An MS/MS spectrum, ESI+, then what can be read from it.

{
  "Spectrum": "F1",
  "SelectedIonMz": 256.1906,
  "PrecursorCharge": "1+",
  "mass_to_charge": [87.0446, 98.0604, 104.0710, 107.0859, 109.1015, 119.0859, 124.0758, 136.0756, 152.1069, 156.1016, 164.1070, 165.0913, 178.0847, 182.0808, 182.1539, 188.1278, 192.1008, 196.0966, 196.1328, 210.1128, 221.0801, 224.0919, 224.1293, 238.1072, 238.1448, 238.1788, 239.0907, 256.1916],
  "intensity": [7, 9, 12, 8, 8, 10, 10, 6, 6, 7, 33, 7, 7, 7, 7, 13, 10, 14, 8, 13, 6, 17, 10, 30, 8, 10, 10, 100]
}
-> Ion formula probably C14H26NO3+. RT = 3.4 min

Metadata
Source given for the study: environmental samples
MS platform: Q Exactive
Preparation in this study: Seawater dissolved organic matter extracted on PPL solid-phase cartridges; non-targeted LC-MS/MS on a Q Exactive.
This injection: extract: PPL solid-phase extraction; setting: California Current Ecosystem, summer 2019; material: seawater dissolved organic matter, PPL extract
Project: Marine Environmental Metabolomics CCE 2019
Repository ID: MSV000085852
